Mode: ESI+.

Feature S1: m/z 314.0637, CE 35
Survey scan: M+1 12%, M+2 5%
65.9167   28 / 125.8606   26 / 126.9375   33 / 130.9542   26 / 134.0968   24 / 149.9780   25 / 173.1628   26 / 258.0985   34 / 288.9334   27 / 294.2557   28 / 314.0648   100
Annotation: Composition C11H17KNO7+; not identified further. This ion alone may not settle the call. Much of the strong signal is not assigned to this ion. RT = 165 s

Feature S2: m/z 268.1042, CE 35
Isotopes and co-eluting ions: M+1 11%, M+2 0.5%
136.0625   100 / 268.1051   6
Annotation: [M+H]+ of C10H13N5O4, probably Adenosine, Nc1ncnc2c1ncn2C1OC(CO)C(O)C1O. A better scan would help confirm this. RT = 165 s.
Candidates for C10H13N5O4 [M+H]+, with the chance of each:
73% Adenosine, Nc1ncnc2c1ncn2C1OC(CO)C(O)C1O
27% none of these
Annotated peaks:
268.1051 precursor
136.0625 C5H6N5+ protonated adenine

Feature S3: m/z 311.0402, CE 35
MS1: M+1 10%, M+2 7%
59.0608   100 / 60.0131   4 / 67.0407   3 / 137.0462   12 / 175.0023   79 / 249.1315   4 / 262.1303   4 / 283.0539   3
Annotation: Composition C10H8KN8O2+; not identified further. This ion alone may not settle the call. RT = 166 s

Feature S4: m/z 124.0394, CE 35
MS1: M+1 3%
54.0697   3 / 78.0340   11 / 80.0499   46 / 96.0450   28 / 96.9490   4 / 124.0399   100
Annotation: [M+H]+ of C6H5NO2; best candidate, uncertain: nicotinic acid, O=C(O)c1cccnc1. RT = 166 s.
Candidates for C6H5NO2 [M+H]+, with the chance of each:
51% nicotinic acid, O=C(O)c1cccnc1
17% Isonicotinic acid, O=C(O)c1ccncc1
32% none of these
Annotated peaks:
124.0399 precursor
96.0450 C5H6NO+ (CO lost)
80.0499 C5H6N+ (CO2 lost)
78.0340 C5H4N+ (CH2O2 lost)

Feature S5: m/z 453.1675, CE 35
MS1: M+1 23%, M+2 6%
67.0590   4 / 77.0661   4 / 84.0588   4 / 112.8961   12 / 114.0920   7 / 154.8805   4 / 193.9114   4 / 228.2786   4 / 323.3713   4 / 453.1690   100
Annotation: Tentative composition C24H30KO6+. This ion alone may not settle the call. RT = 166 s

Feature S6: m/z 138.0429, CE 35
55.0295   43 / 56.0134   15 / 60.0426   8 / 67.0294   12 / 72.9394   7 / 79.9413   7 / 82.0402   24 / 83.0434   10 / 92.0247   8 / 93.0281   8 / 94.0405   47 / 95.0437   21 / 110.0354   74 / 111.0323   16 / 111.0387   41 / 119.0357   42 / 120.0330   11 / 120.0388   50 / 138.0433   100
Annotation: Unassigned. The spectrum may be mixed. RT = 167 s

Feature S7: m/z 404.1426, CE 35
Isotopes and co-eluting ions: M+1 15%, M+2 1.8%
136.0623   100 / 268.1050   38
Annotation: Unknown. RT = 168 s

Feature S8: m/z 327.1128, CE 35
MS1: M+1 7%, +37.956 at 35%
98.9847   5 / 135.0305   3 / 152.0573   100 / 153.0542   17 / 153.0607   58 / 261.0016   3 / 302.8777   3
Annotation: Tentative composition C12H16N5O6+. What was isolated is the M+1 isotope of that ion. RT = 168 s

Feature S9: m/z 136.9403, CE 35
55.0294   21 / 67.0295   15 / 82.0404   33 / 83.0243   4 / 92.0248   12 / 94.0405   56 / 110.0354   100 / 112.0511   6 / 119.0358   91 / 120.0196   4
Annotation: No annotation. The spectrum may be mixed. RT = 168 s

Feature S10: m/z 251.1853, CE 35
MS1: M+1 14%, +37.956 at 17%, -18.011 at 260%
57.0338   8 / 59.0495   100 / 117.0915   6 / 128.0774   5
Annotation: Tentatively Tetrapropylene glycol, CC(O)COC(C)COC(C)COC(C)CO or a related isomer (C12H26O5, [M+H]+). RT = 168 s.
Candidates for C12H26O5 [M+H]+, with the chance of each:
39% Tetrapropylene glycol, CC(O)COC(C)COC(C)COC(C)CO
7% CC(O)COCC(C)OC(C)COCC(C)O
6% 1-[2-[2-(2-hydroxypropoxy)propoxy]propoxy]propan-2-ol, CC(O)COCC(C)OCC(C)OCC(C)O
4% 3-[3-[3-(3-hydroxypropoxy)propoxy]propoxy]propan-1-ol, OCCCOCCCOCCCOCCCO
44% none of these
Annotated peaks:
117.0915 C6H13O2+
59.0495 C3H7O+
57.0338 C3H5O+

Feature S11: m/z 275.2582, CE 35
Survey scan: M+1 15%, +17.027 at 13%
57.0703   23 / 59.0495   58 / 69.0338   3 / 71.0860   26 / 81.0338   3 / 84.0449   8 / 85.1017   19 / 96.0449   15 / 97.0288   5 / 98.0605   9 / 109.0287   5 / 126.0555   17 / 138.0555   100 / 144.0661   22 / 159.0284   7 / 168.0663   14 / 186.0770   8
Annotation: C16H35O3+; most likely C16H34O3 as [M+H]+. No structure assigned. Much of the strong signal is not assigned to this ion. RT = 169 s

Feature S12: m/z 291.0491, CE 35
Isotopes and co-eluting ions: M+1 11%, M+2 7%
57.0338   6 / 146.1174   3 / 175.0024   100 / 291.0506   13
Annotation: Formula candidates: C8H12N4O6P+ (score 0.64, explains 70%). Top candidate: [M+H]+ of C8H11N4O6P. RT = 169 s

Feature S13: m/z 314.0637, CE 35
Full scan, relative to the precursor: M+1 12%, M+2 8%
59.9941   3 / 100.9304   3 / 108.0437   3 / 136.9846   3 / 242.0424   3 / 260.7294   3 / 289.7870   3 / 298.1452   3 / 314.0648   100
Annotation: Composition C11H17KNO7+; not identified further. This ion alone may not settle the call. RT = 169 s

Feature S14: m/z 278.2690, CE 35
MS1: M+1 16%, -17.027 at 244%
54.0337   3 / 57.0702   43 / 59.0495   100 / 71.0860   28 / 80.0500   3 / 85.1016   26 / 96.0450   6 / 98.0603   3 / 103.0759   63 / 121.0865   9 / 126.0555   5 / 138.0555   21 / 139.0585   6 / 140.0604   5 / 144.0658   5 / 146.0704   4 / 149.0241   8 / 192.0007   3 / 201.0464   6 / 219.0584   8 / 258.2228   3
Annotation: Tentatively 1-[2-(2-methoxyethoxy)ethoxy]decane, CCCCCCCCCCOCCOCCOC or a related isomer (C15H32O3, [M+NH4]+). RT = 170 s.
Candidates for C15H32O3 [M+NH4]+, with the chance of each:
63% 1-[2-(2-methoxyethoxy)ethoxy]decane, CCCCCCCCCCOCCOCCOC
37% none of these
Annotated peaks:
121.0865 C5H13O3+
103.0759 C5H11O2+
85.1016 C6H13+
71.0860 C5H11+
59.0495 C3H7O+
57.0702 C4H9+

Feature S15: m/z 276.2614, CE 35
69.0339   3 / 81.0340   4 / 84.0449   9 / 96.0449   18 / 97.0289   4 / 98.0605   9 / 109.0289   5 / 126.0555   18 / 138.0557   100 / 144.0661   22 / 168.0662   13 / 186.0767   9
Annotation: Tentative composition C16H35O3+. What was isolated is the M+1 isotope of that ion. The spectrum may be mixed. RT = 170 s

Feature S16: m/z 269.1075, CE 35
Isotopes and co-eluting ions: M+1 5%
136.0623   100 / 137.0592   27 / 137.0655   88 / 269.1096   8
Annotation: Composition C10H14N5O4+; not identified further. What was isolated is the M+1 isotope of that ion. RT = 171 s

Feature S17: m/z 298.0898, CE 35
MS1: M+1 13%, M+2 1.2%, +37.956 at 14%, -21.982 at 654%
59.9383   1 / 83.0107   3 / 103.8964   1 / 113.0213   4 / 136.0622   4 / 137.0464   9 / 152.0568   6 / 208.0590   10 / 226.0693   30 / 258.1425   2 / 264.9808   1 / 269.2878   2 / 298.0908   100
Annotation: Tentative composition C11H17NNaO7+. RT = 171 s.
Candidates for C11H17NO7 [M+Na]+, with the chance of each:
34% CC(O)=NC1C2OCC(O2)C(O)C1OC(C)C(=O)O
4% CC(=O)NC1C2COC(O2)C(O)C1OC(C)C(=O)O
62% none of these
Annotated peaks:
298.0908 precursor
226.0693 C8H13NNaO5+ (C3H4O2 lost)
208.0590 C8H11NNaO4+ (C3H6O3 lost)
152.0568 C4H10NO5+
113.0213 C3H6NaO3+
83.0107 C2H4NaO2+

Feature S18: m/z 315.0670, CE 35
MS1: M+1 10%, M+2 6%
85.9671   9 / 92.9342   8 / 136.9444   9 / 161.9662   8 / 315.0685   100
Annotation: Reads as inorganic or metal-containing ion. RT = 171 s

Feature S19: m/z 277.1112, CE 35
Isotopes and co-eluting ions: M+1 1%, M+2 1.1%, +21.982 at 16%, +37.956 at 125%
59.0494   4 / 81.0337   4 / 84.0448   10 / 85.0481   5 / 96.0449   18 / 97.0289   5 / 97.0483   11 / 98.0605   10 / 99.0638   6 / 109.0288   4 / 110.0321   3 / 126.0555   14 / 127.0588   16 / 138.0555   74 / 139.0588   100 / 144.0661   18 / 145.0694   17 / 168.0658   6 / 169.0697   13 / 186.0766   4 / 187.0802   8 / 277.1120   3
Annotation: Composition C11H18NO7+; not identified further. What was isolated is the M+1 isotope of that ion. RT = 171 s

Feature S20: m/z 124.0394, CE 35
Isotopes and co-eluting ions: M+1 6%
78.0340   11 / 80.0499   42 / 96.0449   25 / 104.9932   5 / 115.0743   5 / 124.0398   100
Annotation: [M+H]+ of C6H5NO2; best candidate, uncertain: nicotinic acid, O=C(O)c1cccnc1. RT = 171 s.
Candidates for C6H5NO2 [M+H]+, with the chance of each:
51% nicotinic acid, O=C(O)c1cccnc1
17% Isonicotinic acid, O=C(O)c1ccncc1
32% none of these
Annotated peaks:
124.0398 precursor
96.0449 C5H6NO+ (CO lost)
80.0499 C5H6N+ (CO2 lost)
78.0340 C5H4N+ (CH2O2 lost)

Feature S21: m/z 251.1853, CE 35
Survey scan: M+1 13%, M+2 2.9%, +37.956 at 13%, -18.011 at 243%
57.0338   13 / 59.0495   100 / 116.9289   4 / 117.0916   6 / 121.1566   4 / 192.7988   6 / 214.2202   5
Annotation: Tentatively Tetrapropylene glycol, CC(O)COC(C)COC(C)COC(C)CO or a related isomer (C12H26O5, [M+H]+). Class: Organooxygen compounds. RT = 174 s.
Candidates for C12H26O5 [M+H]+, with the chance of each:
38% Tetrapropylene glycol, CC(O)COC(C)COC(C)COC(C)CO
7% CC(O)COCC(C)OC(C)COCC(C)O
6% 1-[2-[2-(2-hydroxypropoxy)propoxy]propoxy]propan-2-ol, CC(O)COCC(C)OCC(C)OCC(C)O
4% 3-[3-[3-(3-hydroxypropoxy)propoxy]propoxy]propan-1-ol, OCCCOCCCOCCCOCCCO
45% none of these
Annotated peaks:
117.0916 C6H13O2+
59.0495 C3H7O+
57.0338 C3H5O+

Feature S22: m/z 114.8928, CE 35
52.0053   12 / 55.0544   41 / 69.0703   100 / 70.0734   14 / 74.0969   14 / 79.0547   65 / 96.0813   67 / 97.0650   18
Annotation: Unassigned. The spectrum may be mixed. RT = 174 s

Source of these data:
Organism or sample type: Vibrio cholerae
Mass spectrometer: Thermo Fusion Orbitrap
Study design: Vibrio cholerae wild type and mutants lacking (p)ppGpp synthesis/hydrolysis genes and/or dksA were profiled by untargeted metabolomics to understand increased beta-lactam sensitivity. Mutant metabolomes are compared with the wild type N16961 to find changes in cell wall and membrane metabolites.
Method: hilic pos
Material: bacterial cells
Strain: N16961 background
This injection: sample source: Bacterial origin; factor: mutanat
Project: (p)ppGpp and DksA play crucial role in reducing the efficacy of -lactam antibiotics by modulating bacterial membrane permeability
